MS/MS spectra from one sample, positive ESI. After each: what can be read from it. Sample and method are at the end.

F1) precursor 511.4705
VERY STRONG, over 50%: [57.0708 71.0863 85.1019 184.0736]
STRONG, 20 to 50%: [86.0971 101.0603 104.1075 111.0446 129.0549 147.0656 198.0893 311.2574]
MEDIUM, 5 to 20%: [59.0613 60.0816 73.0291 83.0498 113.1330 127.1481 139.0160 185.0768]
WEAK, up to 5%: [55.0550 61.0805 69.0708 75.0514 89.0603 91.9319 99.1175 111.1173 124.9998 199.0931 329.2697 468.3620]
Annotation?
Low-mass fragments fit 127.1481 C9H19+, 113.1330 C8H17+, 104.1075 C5H14NO+, 86.0971 C5H12N+, 85.1019 C6H13+, 73.0291 C3H5O2+, 71.0863 C5H11+, 60.0816 C3H10N+, 59.0613 C2H7N2+, 57.0708 C4H9+. RT = 255 s

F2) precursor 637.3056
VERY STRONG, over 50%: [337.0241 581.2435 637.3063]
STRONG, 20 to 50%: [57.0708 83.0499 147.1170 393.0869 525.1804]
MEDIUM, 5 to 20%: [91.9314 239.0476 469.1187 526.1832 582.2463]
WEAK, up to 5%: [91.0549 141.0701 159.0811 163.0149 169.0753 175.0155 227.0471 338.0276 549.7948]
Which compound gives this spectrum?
Tentative composition C33H51O8P2+. Confidence 0.77. RT = 258 s.
Peak assignments: 57.0708: C4H9+; 83.0499: C5H7O+; 91.0549: C7H7+; 147.1170: C11H15+; 175.0155: C6H8O4P+; 227.0471: C10H12O4P+; 239.0476: C11H12O4P+; 393.0869: C15H23O8P2+; 469.1187: C21H27O8P2+; 525.1804: C25H35O8P2+; 581.2435: C29H43O8P2+ (C4H8 lost); 637.3063: precursor

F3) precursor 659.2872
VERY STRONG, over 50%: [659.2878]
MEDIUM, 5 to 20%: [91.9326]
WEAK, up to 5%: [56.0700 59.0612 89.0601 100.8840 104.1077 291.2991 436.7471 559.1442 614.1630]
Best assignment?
Tentative composition C33H50NaO8P2+. This ion alone may not settle the call. RT = 258 s

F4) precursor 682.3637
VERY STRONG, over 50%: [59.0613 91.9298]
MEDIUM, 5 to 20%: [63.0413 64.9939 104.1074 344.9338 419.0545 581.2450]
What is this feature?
Low-mass fragments fit 104.1074 C5H14NO+, 59.0613 C2H7N2+. RT = 259 s

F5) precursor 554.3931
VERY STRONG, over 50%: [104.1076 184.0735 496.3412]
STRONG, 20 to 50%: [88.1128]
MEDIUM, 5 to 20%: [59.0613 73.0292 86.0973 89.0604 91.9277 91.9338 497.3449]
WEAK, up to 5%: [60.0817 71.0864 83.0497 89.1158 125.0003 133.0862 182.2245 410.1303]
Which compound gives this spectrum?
Tentative composition C26H57N3O7P+. Confidence 0.72. RT = 261 s.
Peak assignments: 59.0613: C2H7N2+; 73.0292: C3H5O2+; 86.0973: C5H12N+; 88.1128: C5H14N+; 104.1076: C5H14NO+; 125.0003: C2H6O4P+; 496.3412: C24H51NO7P+ (C2H6N2 lost)

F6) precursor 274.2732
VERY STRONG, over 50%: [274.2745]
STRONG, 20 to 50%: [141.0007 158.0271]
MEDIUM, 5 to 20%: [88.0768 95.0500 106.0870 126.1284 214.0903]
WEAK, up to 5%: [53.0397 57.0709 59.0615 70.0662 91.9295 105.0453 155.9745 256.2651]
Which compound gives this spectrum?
The ion is C16H36NO2+. RT = 261 s

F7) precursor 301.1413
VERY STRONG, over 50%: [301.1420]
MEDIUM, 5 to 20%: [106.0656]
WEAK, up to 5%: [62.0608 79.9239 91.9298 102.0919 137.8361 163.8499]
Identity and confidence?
Low-mass fragments fit 106.0656 C7H8N+, 62.0608 C2H8NO+. RT = 264 s

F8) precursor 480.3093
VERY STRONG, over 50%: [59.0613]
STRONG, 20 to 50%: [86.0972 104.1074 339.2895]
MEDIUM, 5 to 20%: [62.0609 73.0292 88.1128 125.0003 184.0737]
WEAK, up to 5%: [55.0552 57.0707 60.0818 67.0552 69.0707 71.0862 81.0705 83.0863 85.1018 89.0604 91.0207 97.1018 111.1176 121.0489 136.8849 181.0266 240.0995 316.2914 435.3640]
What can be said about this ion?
The ion is C23H47NO7P+. Confidence 1.00. RT = 264 s.
Peak assignments: 62.0609: C2H8NO+; 73.0292: C3H5O2+; 86.0972: C5H12N+; 88.1128: C5H14N+; 89.0604: C4H9O2+; 104.1074: C5H14NO+; 125.0003: C2H6O4P+; 184.0737: C5H15NO4P+; 240.0995: C8H19NO5P+; 339.2895: C21H39O3+

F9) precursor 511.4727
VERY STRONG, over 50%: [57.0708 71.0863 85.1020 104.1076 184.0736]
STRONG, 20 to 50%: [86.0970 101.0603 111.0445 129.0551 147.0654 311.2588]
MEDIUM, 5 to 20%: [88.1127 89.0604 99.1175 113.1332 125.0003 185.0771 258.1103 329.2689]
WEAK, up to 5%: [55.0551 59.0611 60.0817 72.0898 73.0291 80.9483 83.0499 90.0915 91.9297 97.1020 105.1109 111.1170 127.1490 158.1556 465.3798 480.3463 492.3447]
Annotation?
Low-mass fragments fit 113.1332 C8H17+, 104.1076 C5H14NO+, 99.1175 C7H15+, 89.0604 C4H9O2+, 88.1127 C5H14N+, 86.0970 C5H12N+, 85.1020 C6H13+, 71.0863 C5H11+, 57.0708 C4H9+. RT = 265 s

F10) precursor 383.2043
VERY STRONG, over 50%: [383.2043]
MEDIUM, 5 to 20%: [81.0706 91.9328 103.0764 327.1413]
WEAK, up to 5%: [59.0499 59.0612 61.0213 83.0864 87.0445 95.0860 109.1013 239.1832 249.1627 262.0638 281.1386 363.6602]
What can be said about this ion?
Tentatively Tributyl citrate, CCCCOC(=O)CC(O)(CC(=O)OCCCC)C(=O)OCCCC (C18H32O7, [M+Na]+). This ion alone may not settle the call. Confidence 0.68. RT = 265 s.
Peak assignments: 59.0499: C3H7O+; 81.0706: C6H9+; 83.0864: C6H11+; 87.0445: C4H7O2+; 95.0860: C7H11+; 103.0764: C5H11O2+; 109.1013: C8H13+; 327.1413: C14H24NaO7+ (C4H8 lost); 383.2043: precursor

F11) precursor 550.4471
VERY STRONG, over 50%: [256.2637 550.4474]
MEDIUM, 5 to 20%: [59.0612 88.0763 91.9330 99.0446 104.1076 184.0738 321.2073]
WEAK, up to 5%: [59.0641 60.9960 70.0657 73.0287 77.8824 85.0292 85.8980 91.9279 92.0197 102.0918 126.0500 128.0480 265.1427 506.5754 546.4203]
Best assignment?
Low-mass fragments fit 104.1076 C5H14NO+, 88.0763 C4H10NO+, 59.0612 C2H7N2+. Tentative formulas, best first: C33H60NO5+ (67% of fragment height). RT = 266 s

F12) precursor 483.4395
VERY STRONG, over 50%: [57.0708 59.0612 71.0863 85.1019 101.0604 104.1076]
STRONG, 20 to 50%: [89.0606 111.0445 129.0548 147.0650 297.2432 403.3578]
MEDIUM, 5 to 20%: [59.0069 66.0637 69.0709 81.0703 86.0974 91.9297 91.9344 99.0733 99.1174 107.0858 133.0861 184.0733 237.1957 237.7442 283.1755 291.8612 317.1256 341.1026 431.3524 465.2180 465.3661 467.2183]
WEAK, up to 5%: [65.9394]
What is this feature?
Low-mass fragments fit 107.0858 C8H11+, 104.1076 C5H14NO+, 99.1174 C7H15+, 89.0606 C4H9O2+, 86.0974 C5H12N+, 85.1019 C6H13+, 81.0703 C6H9+, 71.0863 C5H11+, 69.0709 C5H9+, 59.0612 C2H7N2+, 57.0708 C4H9+. RT = 267 s

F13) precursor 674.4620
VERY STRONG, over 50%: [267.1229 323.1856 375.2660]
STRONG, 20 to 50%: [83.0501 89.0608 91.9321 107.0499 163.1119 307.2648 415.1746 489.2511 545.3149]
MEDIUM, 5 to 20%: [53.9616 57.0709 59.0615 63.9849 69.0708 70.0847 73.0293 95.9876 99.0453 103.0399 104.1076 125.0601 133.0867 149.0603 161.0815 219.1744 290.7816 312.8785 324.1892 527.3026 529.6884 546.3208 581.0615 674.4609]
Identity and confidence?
Tentative composition C39H64NO8+. Confidence 0.86. RT = 268 s.
Peak assignments: 57.0709: C4H9+; 69.0708: C5H9+; 73.0293: C3H5O2+; 83.0501: C5H7O+; 99.0453: C5H7O2+; 103.0399: C4H7O3+; 107.0499: C7H7O+; 125.0601: C7H9O2+; 149.0603: C9H9O2+; 161.0815: C7H13O4+; 163.1119: C11H15O+; 219.1744: C15H23O+; 267.1229: C14H19O5+; 307.2648: C20H35O2+; 323.1856: C18H27O5+; 489.2511: C27H37O8+; 545.3149: C31H45O8+; 674.4609: precursor

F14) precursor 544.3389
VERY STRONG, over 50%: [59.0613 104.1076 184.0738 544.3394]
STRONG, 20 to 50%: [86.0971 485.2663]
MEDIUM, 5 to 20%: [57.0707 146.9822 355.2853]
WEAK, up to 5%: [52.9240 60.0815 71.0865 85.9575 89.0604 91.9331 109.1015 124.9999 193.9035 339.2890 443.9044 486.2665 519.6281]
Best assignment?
Likely formula C26H52NO7P ([M+Na]+, ion C26H52NNaO7P+). Confidence 0.77. RT = 268 s.
Peak assignments: 57.0707: C4H9+; 60.0815: C3H10N+; 86.0971: C5H12N+; 104.1076: C5H14NO+; 146.9822: C2H5NaO4P+; 485.2663: C23H43NaO7P+ (C3H9N lost); 544.3394: precursor

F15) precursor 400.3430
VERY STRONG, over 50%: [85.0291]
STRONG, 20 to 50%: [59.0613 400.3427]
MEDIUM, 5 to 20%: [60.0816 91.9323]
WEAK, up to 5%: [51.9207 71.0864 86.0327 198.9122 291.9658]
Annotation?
The ion is C23H46NO4+. This scan alone may not settle the call. Confidence 0.98. RT = 268 s.
Peak assignments: 60.0816: C3H10N+; 85.0291: C4H5O2+; 400.3427: precursor

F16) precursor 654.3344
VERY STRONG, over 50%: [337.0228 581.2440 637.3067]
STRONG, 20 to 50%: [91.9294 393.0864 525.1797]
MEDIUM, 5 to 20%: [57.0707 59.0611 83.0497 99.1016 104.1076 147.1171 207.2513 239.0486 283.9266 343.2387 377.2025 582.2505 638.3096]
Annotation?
Tentatively CC(C)(C)c1ccc(OP2(=O)OCC3(CO2)COP(=O)(Oc2ccc(C(C)(C)C)cc2C(C)(C)C)OC3)c(C(C)(C)C)c1 (C33H50O8P2, [M+NH4]+). Confidence 0.59. RT = 270 s.
Peak assignments: 57.0707: C4H9+; 83.0497: C5H7O+; 147.1171: C11H15+; 377.2025: C18H35O4P2+; 393.0864: C15H23O8P2+; 525.1797: C25H35O8P2+; 581.2440: C29H43O8P2+ (C4H11N lost); 637.3067: C33H51O8P2+ (NH3 lost)
Candidates for C33H50O8P2 [M+NH4]+, with the chance of each: CC(C)(C)c1ccc(OP2(=O)OCC3(CO2)COP(=O)(Oc2ccc(C(C)(C)C)cc2C(C)(C)C)OC3)c(C(C)(C)C)c1 59%; not listed 41%

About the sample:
Source: Homo sapiens
Acquired on: Q-Exactive
Study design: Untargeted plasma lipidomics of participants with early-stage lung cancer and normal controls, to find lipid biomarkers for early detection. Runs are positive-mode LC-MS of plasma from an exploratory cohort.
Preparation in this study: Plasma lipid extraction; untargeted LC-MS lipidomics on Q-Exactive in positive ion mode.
Material: plasma
Method: positive mode LC-MS, Q-Exactive
Clinical group: early-stage lung cancer
Study: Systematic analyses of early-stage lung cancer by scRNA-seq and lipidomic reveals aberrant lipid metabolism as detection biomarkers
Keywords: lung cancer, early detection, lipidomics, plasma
